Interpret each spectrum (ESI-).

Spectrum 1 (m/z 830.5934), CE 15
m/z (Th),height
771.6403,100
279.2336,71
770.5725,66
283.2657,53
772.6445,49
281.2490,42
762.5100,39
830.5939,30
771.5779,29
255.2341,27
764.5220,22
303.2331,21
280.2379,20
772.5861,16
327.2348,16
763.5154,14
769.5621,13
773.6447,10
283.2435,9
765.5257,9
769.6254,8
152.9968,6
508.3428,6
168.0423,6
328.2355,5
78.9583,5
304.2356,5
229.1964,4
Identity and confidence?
Mass differences fit C2H4O2 to 770.5725. Best ion formula, uncertain: C45H85NO10P-. Likely class: Glycerophospholipids. The spectrum may be mixed. Eluted at 6.5 min.

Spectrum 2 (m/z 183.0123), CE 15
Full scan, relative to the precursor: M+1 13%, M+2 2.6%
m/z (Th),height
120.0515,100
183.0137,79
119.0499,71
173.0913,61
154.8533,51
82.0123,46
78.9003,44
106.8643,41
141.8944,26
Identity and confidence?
The ion is C8H7O3S-. Possibly formed in the source. Some main peaks are unassigned, so the spectrum may be mixed. Eluted at 10.3 min.

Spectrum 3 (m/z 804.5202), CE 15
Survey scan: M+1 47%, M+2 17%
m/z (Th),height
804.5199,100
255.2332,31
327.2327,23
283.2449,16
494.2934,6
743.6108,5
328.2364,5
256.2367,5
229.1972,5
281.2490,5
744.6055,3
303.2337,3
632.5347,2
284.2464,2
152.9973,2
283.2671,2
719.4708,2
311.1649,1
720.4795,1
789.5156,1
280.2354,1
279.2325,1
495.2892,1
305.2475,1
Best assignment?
Ion C45H75NO9P-, likely [M-H]- of C45H76NO9P; structure open. Likely class: Glycerophospholipids. Eluted at 9.8 min.
Ranked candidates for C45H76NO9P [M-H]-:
0.28 CCC=CCC=CCC=CCC=CCC=CCC=CCCC(=O)OC(COC(=O)CCCCCCCCCCCCCCC)COP(=O)(O)OCC(N)C(C)=O
0.08 CCC=CCC=CCC=CCC=CCC=CCC=CCCC(=O)OC(COC(=O)CCCCCCCCCCCCCCC)COP(=O)(O)OCCNC(C)=O (in silico)
0.64 none of these

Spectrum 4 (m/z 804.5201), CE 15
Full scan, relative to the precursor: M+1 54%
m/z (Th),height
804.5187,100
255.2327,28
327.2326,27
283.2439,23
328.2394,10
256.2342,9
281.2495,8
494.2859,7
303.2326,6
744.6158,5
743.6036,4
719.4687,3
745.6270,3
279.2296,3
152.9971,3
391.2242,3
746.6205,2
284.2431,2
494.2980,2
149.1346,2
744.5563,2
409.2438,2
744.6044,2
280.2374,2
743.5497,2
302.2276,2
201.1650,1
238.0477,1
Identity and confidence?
Ion C45H75NO9P-, likely [M-H]- of C45H76NO9P; structure open. Likely class: Glycerophospholipids. Eluted at 10.1 min.
Ranked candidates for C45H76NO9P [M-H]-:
0.28 CCC=CCC=CCC=CCC=CCC=CCC=CCCC(=O)OC(COC(=O)CCCCCCCCCCCCCCC)COP(=O)(O)OCC(N)C(C)=O
0.08 CCC=CCC=CCC=CCC=CCC=CCC=CCCC(=O)OC(COC(=O)CCCCCCCCCCCCCCC)COP(=O)(O)OCCNC(C)=O (in silico)
0.64 none of these

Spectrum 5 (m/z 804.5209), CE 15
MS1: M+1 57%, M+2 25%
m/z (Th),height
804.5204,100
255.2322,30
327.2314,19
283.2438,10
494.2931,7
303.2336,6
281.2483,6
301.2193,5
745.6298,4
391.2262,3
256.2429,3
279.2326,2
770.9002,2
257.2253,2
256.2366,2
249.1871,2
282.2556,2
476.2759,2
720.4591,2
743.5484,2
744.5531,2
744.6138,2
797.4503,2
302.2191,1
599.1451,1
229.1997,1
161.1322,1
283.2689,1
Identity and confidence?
Ion C45H75NO9P-, likely [M-H]- of C45H76NO9P; structure open. Likely class: Glycerophospholipids. Eluted at 10.3 min.
Ranked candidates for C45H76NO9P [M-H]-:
0.39 CCC=CCC=CCC=CCC=CCC=CCC=CCCC(=O)OC(COC(=O)CCCCCCCCCCCCCCC)COP(=O)(O)OCC(N)C(C)=O
0.05 CCC=CCC=CCC=CCC=CCC=CCC=CCCC(=O)NCCOP(=O)(O)OCC(COC(=O)CCCCCCCCCCCCCCC)OC(C)=O
0.03 CCC=CCC=CCC=CCC=CCC=CCC=CCCC(=O)NCCOP(=O)(O)OCC(COC(C)=O)OC(=O)CCCCCCCCCCCCCCC
0.53 none of these

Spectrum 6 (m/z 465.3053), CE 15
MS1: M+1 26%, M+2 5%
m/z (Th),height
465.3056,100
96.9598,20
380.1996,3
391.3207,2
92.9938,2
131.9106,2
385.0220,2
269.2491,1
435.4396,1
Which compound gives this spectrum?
Tentatively cholesterol sulfate, CC(C)CCCC(C)C1CCC2C3CC=C4CC(OS(=O)(=O)O)CCC4(C)C3CCC12C or a related isomer (C27H46O4S, [M-H]-). Likely class: Steroids and steroid derivatives. Eluted at 12.0 min.
Ranked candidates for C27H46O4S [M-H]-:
0.48 cholesterol sulfate, CC(C)CCCC(C)C1CCC2C3CC=C4CC(OS(=O)(=O)O)CCC4(C)C3CCC12C
0.07 CC(CCC(C)(C)C)C1CCC2C3CC=C4CC(OS(=O)(=O)O)CCC4(C)C3CCC12C
0.05 5a-cholest-7-en-3b-ol sulfate, CC(C)CCCC(C)C1CCC2C3=CCC4CC(OS(=O)(=O)O)CCC4(C)C3CCC21C
0.40 none of these

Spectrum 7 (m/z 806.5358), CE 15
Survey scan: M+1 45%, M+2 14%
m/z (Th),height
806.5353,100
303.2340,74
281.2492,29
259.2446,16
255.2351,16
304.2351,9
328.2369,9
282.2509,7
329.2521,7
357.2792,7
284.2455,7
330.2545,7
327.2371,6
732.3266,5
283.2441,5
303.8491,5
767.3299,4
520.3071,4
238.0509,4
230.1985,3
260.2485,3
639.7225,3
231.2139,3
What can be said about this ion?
Best ion formula, uncertain: C45H77NO9P-. Another ion of the same compound would help confirm this. Eluted at 11.0 min.

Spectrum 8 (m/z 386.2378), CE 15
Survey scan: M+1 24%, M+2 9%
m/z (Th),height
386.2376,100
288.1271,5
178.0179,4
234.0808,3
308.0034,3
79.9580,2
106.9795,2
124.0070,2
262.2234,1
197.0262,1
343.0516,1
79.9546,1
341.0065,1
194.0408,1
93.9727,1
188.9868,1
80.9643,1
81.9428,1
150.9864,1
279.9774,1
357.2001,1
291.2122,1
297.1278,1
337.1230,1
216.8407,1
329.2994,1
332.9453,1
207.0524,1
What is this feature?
A weak lead: FA 18:2 amide of taurine, C20H37NO4S, [M-H]-. A better scan would help confirm this. Eluted at 10.8 min.

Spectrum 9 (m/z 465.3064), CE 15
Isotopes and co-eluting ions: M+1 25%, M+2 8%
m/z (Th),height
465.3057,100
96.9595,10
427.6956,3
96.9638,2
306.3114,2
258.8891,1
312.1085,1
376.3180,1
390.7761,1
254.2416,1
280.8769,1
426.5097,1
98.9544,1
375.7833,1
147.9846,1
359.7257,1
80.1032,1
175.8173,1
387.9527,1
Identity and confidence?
Tentatively cholesterol sulfate, CC(C)CCCC(C)C1CCC2C3CC=C4CC(OS(=O)(=O)O)CCC4(C)C3CCC12C or a related isomer (C27H46O4S, [M-H]-). Eluted at 11.9 min.

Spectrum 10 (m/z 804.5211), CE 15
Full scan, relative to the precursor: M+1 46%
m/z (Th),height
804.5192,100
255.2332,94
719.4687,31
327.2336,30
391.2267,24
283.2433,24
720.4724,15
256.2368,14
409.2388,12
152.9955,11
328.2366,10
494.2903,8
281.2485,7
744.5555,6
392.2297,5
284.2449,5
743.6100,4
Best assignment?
Ion C45H75NO9P-, likely [M-H]- of C45H76NO9P; structure open. Likely class: Glycerophospholipids. Eluted at 8.3 min.
Ranked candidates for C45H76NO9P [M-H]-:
0.28 CCC=CCC=CCC=CCC=CCC=CCC=CCCC(=O)OC(COC(=O)CCCCCCCCCCCCCCC)COP(=O)(O)OCC(N)C(C)=O
0.08 CCC=CCC=CCC=CCC=CCC=CCC=CCCC(=O)OC(COC(=O)CCCCCCCCCCCCCCC)COP(=O)(O)OCCNC(C)=O (in silico)
0.64 none of these

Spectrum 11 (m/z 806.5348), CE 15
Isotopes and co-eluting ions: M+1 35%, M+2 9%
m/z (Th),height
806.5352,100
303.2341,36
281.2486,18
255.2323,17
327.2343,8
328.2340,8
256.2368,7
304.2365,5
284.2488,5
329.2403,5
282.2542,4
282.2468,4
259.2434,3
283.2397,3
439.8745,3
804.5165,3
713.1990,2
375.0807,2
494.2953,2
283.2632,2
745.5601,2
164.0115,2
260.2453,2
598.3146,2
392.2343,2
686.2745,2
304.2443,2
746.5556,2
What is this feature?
No formula scored well. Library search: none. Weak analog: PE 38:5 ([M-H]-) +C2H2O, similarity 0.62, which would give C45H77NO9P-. Eluted at 12.5 min.

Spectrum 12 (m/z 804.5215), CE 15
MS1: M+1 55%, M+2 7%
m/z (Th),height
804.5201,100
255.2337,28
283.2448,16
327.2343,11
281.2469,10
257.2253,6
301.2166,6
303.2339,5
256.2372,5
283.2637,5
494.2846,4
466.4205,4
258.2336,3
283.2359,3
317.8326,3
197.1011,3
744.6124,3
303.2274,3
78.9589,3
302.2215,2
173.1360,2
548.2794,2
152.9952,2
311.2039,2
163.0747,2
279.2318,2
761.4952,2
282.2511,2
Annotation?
Best ion formula, uncertain: C45H75NO9P-. Likely class: Glycerophospholipids. Eluted at 10.6 min.
Ranked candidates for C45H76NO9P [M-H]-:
0.34 CCC=CCC=CCC=CCC=CCC=CCC=CCCC(=O)OC(COC(=O)CCCCCCCCCCCCCCC)COP(=O)(O)OCC(N)C(C)=O
0.05 CCC=CCC=CCC=CCC=CCC=CCC=CCCC(=O)NCCOP(=O)(O)OCC(COC(=O)CCCCCCCCCCCCCCC)OC(C)=O
0.61 none of these

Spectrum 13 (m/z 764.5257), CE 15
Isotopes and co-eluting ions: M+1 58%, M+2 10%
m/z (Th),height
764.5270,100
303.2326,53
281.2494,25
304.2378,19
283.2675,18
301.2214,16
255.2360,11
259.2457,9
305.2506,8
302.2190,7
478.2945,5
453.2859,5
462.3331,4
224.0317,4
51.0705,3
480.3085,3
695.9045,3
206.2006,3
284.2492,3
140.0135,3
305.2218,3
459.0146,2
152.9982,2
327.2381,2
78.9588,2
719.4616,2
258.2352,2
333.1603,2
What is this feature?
The ion is C43H75NO8P-. A better scan would help confirm this. Eluted at 11.9 min.

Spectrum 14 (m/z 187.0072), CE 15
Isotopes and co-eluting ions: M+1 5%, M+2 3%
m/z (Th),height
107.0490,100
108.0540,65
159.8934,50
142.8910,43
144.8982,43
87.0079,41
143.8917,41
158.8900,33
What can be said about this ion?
Mass differences fit SO3 to 107.0490. Best ion formula, uncertain: C7H7O4S-. A better scan would help confirm this. Some main peaks are unassigned, so the spectrum may be mixed. Eluted at 0.4 min.

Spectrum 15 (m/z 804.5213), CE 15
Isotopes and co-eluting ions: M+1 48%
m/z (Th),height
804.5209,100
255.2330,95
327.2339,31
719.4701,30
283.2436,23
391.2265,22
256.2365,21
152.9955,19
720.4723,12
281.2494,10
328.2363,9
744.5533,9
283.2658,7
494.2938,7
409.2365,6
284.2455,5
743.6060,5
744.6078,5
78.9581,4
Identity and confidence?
Ion C45H75NO9P-, likely [M-H]- of C45H76NO9P; structure open. Likely class: Glycerophospholipids. Eluted at 8.2 min.
Ranked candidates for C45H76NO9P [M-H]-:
0.28 CCC=CCC=CCC=CCC=CCC=CCC=CCCC(=O)OC(COC(=O)CCCCCCCCCCCCCCC)COP(=O)(O)OCC(N)C(C)=O
0.08 CCC=CCC=CCC=CCC=CCC=CCC=CCCC(=O)OC(COC(=O)CCCCCCCCCCCCCCC)COP(=O)(O)OCCNC(C)=O (in silico)
0.64 none of these

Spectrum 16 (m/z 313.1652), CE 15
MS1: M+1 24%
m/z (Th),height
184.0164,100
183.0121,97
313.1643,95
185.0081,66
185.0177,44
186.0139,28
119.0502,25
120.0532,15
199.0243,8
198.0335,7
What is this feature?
Best ion formula, uncertain: C17H27O3S-. What was isolated is the M+2 isotope of that ion. Eluted at 10.5 min.

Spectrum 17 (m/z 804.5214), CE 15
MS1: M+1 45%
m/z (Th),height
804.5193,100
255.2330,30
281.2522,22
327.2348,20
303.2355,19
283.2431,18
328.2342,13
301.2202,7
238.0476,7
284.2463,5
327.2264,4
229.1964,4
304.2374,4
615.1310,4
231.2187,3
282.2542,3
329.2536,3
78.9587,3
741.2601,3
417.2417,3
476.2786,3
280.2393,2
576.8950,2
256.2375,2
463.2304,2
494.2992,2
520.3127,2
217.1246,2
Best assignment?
Best ion formula, uncertain: C45H75NO9P-. A better scan would help confirm this. Eluted at 10.9 min.

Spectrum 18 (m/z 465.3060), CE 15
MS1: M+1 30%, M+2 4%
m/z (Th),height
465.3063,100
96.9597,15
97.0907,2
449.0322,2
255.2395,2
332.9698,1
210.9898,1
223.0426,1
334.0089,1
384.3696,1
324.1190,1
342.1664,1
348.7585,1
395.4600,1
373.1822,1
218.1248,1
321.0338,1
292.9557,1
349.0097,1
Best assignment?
Tentatively cholesterol sulfate, CC(C)CCCC(C)C1CCC2C3CC=C4CC(OS(=O)(=O)O)CCC4(C)C3CCC12C or a related isomer (C27H46O4S, [M-H]-). Likely class: Steroids and steroid derivatives. Eluted at 12.4 min.
Ranked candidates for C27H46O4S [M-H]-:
0.31 cholesterol sulfate, CC(C)CCCC(C)C1CCC2C3CC=C4CC(OS(=O)(=O)O)CCC4(C)C3CCC12C
0.06 5a-cholest-7-en-3b-ol sulfate, CC(C)CCCC(C)C1CCC2C3=CCC4CC(OS(=O)(=O)O)CCC4(C)C3CCC21C
0.04 CC(C)CCCC(C)C1CCC2C3CC=C4C(OS(=O)(=O)O)CCCC4(C)C3CCC12C
0.59 none of these

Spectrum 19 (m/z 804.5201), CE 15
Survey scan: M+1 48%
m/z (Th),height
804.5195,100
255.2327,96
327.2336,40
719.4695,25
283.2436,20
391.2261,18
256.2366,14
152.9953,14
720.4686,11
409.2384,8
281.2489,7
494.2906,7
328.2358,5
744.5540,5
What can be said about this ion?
Ion C45H75NO9P-, likely [M-H]- of C45H76NO9P; structure open. Likely class: Glycerophospholipids. Eluted at 8.4 min.
Ranked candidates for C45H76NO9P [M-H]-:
0.28 CCC=CCC=CCC=CCC=CCC=CCC=CCCC(=O)OC(COC(=O)CCCCCCCCCCCCCCC)COP(=O)(O)OCC(N)C(C)=O
0.08 CCC=CCC=CCC=CCC=CCC=CCC=CCCC(=O)OC(COC(=O)CCCCCCCCCCCCCCC)COP(=O)(O)OCCNC(C)=O (in silico)
0.64 none of these

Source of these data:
Instrument: Waters SYNAPT G2-S
